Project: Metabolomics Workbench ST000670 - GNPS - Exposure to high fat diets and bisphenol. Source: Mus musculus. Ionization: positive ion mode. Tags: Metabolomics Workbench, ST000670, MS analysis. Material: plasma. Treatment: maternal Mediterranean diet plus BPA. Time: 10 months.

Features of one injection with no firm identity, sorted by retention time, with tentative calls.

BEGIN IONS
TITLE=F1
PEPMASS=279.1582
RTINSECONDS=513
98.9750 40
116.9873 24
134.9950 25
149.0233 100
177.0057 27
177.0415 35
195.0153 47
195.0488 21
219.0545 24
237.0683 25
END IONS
Ion C16H23O4+, likely [M+H]+ of C16H22O4; structure open. Some main peaks are unassigned, so the spectrum may be mixed.

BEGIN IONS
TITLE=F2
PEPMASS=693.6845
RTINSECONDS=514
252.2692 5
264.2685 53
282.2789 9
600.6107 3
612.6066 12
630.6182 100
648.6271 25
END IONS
Reads as inorganic or metal-containing ion.

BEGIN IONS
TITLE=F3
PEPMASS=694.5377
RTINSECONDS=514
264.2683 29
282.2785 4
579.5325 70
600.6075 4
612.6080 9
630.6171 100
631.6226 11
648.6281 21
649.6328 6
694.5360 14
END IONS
Reads as inorganic or metal-containing ion.

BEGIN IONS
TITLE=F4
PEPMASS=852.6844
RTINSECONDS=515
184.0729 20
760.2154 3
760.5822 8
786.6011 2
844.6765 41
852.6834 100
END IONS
Ion formula probably C50H95NO7P+.

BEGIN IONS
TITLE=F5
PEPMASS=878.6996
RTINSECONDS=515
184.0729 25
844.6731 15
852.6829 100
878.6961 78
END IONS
Probably PC O-44:5, C52H96NO7P, as [M+H]+.
Fragment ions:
  184.0729: C5H15NO4P+
  844.6731: C52H93O6P+•
  852.6829: C50H95NO7P+ (loss of C2H2)
  878.6961: C52H97NO7P+ precursor

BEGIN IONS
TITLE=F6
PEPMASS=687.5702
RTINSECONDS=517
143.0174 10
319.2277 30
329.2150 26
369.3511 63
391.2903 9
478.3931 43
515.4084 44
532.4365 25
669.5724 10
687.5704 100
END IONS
Ion formula probably C47H75O3+. This scan alone may not settle the call.

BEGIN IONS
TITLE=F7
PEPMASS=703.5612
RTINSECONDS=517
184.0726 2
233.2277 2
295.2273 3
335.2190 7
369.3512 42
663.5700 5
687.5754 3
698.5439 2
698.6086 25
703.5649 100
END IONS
Ion formula probably C45H76NaO4+.
Fragment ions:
  295.2273: C18H31O3+
  335.2190: C18H32NaO4+
  703.5649: C45H76NaO4+ precursor

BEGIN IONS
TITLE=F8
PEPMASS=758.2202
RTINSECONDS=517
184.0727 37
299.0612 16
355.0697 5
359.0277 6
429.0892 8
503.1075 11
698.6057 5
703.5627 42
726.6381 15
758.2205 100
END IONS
Reads as siloxane background ion.

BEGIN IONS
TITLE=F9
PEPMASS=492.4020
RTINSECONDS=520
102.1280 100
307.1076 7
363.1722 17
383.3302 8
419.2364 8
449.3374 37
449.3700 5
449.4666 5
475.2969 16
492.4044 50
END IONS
Ion formula probably C30H54NO4+. This scan alone may not settle the call.
Fragment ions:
  102.1280: C6H16N+
  383.3302: C27H43O+ (loss of C3H11NO3)
  492.4044: C30H54NO4+ precursor

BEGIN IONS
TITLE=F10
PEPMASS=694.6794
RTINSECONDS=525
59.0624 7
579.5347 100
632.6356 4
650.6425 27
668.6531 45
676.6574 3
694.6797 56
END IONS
Reads as inorganic or metal-containing ion.

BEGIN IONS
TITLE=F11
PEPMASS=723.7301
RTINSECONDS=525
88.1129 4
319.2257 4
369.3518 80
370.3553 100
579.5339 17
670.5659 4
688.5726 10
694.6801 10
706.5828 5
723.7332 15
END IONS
Ranked ion formulas (unconfirmed): C46H95N2O3+ (score 0.12, explains 56%). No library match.

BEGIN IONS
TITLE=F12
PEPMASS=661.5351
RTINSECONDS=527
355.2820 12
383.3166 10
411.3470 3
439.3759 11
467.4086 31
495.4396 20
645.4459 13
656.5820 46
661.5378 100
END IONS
The ion is C39H74NaO6+. Class: Glycerolipids.
Fragment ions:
  355.2820: C19H40NaO4+
  383.3166: C23H43O4+
  661.5378: C39H74NaO6+ precursor

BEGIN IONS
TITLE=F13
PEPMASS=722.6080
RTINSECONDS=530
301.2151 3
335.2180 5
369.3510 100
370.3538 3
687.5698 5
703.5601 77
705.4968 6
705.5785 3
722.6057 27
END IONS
Ion C47H80NO4+, likely [M+NH4]+ of C47H76O4; structure open.
Fragment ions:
  369.3510: C27H45+
  687.5698: C47H75O3+ (loss of H2O + NH3)
  722.6057: C47H80NO4+ precursor

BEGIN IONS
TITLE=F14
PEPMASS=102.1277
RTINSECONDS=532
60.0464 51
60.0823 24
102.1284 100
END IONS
Ion formula probably C6H16N+.

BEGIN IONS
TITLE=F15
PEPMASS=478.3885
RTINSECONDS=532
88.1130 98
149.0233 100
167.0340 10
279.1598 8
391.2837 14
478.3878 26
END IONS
Ion formula probably C29H52NO4+.
Fragment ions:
  88.1130: C5H14N+
  149.0233: C8H5O3+
  167.0340: C8H7O4+
  279.1598: C16H23O4+ (loss of C13H29N)
  391.2837: C24H39O4+ (loss of C5H13N)
  478.3878: C29H52NO4+ precursor

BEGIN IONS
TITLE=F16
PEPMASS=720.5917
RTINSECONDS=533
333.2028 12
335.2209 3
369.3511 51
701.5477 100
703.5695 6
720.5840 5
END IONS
Ion formula probably C47H78NO4+. Some main peaks are unassigned, so the spectrum may be mixed.

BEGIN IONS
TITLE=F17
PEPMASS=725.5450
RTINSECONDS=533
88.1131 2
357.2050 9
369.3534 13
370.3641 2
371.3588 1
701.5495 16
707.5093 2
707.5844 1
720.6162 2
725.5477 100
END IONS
Ion formula probably C47H74NaO4+. Class: Steroids and steroid derivatives. Another ion of the same compound would help confirm this.
Fragment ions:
  369.3534: C27H45+
  725.5477: C47H74NaO4+ precursor

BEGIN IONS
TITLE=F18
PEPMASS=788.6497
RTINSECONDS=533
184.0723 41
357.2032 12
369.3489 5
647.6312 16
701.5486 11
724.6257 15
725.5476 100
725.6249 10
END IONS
The ion is C45H91NO7P+.

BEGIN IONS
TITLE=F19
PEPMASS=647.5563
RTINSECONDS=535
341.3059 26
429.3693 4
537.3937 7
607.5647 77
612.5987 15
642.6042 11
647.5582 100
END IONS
Ion formula probably C39H76NaO5+.
Fragment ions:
  341.3059: C21H41O3+
  429.3693: C27H50NaO2+
  647.5582: C39H76NaO5+ precursor

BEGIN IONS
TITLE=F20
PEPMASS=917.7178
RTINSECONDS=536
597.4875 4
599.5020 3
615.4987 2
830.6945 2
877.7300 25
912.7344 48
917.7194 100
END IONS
Ion formula probably C57H98NaO7+. Another ion of the same compound would help confirm this.

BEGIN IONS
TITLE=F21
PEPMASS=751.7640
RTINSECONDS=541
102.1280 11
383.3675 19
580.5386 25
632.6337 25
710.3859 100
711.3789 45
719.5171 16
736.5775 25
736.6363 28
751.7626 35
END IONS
By mass alone: 102.1280 C6H16N+. No formula scored well. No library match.

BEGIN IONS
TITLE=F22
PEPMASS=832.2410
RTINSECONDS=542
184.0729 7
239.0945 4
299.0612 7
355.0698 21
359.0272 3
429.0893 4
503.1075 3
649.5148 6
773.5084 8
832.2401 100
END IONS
Reads as siloxane background ion.

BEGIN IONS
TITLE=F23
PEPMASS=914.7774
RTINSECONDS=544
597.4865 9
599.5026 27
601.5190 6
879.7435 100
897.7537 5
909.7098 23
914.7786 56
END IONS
Ion formula probably C57H104NO7+.
Fragment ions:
  597.4865: C39H65O4+
  599.5026: C39H67O4+
  601.5190: C39H69O4+
  879.7435: C57H99O6+ (loss of H2O + NH3)
  897.7537: C57H101O7+ (loss of NH3)
  914.7786: C57H104NO7+ precursor

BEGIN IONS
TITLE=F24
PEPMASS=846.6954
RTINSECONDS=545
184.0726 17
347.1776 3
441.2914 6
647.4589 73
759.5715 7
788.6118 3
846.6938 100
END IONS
The ion is C48H97NO8P+. This scan alone may not settle the call.

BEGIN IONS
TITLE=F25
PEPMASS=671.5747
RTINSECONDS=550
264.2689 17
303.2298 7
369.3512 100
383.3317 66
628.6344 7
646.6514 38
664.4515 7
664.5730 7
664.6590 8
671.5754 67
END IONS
Ion C47H75O2+, likely [M+H]+ of C47H74O2; structure open. Class: Steroids and steroid derivatives.
Fragment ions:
  369.3512: C27H45+
  383.3317: C27H43O+
  671.5754: C47H75O2+ precursor

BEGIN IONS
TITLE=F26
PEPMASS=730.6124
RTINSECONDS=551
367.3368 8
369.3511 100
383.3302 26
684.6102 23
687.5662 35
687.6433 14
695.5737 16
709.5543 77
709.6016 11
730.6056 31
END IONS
Ion formula probably C49H80NO3+. Class: Steroids and steroid derivatives.
Fragment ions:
  367.3368: C27H43+
  369.3511: C27H45+
  383.3302: C27H43O+
  684.6102: C48H78NO+ (loss of CH2O2)
  695.5737: C49H75O2+ (loss of H2O + NH3)
  730.6056: C49H80NO3+ precursor

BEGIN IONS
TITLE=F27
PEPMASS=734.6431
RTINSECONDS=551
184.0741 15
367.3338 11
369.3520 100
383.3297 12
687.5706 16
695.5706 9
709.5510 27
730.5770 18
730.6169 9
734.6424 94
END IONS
Ion C49H84NO3+, likely [M+NH4]+ of C49H80O3; structure open. This scan alone may not settle the call.
Structure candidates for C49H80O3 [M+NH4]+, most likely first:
  CCCCCc1oc(C=CCCCCCCCCC(=O)OC2CCC3(C)C(=CCC4C3CCC3(C)C(C(C)CCCC(C)C)CCC43)C2)c(C)c1C: 0.27
  none of these: 0.73
Fragment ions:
  367.3338: C27H43+
  369.3520: C27H45+
  383.3297: C27H43O+
  734.6424: C49H84NO3+ precursor

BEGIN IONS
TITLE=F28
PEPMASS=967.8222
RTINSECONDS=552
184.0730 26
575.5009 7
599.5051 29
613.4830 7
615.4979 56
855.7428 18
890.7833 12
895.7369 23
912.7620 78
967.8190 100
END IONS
Ion formula probably C57H112N2O7P+.
Fragment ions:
  184.0730: C5H15NO4P+
  895.7369: C53H102NO7P+•
  967.8190: C57H112N2O7P+ precursor

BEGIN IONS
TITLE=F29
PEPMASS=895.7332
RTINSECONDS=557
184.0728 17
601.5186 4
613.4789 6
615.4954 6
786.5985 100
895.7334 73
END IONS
The ion is C55H100NaO7+. Another ion of the same compound would help confirm this. Some main peaks are unassigned, so the spectrum may be mixed.

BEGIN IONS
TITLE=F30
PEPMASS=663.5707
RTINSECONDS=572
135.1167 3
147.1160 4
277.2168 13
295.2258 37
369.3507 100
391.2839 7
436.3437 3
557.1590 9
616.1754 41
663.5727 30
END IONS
Ion C45H75O3+, likely [M+H]+ of C45H74O3; structure open.
Structure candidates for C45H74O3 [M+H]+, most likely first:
  CCCCCc1oc(CCCCCCC(=O)OC2CCC3(C)C(=CCC4C3CCC3(C)C(C(C)CCCC(C)C)CCC43)C2)c(C)c1C: 0.14
  none of these: 0.86
Fragment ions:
  277.2168: C18H29O2+
  295.2258: C18H31O3+
  369.3507: C27H45+
  663.5727: C45H75O3+ precursor

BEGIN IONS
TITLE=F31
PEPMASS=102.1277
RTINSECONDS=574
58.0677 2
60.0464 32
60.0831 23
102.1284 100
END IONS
Ion formula probably C6H16N+.

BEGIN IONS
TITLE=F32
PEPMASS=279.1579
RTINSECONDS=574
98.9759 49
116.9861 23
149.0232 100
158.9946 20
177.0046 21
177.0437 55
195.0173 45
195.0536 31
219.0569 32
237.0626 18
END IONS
Ion C16H23O4+, likely [M+H]+ of C16H22O4; structure open. Some main peaks are unassigned, so the spectrum may be mixed.

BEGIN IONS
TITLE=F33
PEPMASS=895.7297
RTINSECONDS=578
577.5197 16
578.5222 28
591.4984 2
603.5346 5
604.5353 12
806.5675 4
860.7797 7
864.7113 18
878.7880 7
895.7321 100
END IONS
Ion formula probably C55H100NaO7+.

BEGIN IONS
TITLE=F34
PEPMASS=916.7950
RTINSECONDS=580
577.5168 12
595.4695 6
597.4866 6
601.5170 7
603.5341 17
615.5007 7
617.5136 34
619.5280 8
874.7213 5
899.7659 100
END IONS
Ion formula probably C57H106NO7+.
Fragment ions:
  577.5168: C37H69O4+
  601.5170: C39H69O4+
  603.5341: C39H71O4+
  615.5007: C39H67O5+
  617.5136: C39H69O5+
  619.5280: C39H71O5+
  899.7659: C57H103O7+ (loss of NH3)
